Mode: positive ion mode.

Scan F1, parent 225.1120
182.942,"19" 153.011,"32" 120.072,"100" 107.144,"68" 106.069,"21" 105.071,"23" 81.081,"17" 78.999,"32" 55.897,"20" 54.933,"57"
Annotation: The ion is C12H17O4+. This scan alone may not settle the call. Some main peaks are unassigned, so the spectrum may be mixed. Eluted at 53.5 min.

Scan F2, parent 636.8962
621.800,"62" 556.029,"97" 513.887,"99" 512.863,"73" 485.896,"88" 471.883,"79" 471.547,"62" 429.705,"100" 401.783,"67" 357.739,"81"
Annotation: Reads as inorganic or metal-containing ion. Eluted at 53.5 min.

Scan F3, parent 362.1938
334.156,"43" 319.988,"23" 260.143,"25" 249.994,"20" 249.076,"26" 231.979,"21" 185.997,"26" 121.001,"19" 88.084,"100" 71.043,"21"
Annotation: Best ion formula, uncertain: C18H29NNaO5+. This ion alone may not settle the call. Some main peaks are unassigned, so the spectrum may be mixed. Eluted at 53.5 min.

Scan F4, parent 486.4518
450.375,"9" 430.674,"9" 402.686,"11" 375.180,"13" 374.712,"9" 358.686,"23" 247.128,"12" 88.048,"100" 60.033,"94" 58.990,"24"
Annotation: Best ion formula, uncertain: C29H60NO4+. Some main peaks are unassigned, so the spectrum may be mixed. Eluted at 53.5 min.

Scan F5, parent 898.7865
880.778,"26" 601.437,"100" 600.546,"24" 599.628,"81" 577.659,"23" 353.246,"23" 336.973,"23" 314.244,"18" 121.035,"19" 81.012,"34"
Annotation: Best ion formula, uncertain: C57H104NO6+. Eluted at 53.5 min.

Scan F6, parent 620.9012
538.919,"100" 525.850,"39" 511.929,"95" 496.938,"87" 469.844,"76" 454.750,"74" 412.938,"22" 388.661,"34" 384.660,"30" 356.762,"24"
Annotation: Reads as inorganic or metal-containing ion. Eluted at 53.4 min.

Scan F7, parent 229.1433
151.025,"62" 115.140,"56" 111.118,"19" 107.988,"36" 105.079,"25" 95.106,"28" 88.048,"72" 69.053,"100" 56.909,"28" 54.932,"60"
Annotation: Best ion formula, uncertain: C12H21O4+. This ion alone may not settle the call. Some main peaks are unassigned, so the spectrum may be mixed. Eluted at 53.5 min.

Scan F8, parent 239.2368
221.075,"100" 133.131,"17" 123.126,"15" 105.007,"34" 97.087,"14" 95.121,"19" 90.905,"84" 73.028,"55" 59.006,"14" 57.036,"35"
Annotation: Formula: undetermined. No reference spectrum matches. Eluted at 53.5 min.

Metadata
Sample origin: Homo sapiens
Instrument: Orbitrap Eclipse
Sample: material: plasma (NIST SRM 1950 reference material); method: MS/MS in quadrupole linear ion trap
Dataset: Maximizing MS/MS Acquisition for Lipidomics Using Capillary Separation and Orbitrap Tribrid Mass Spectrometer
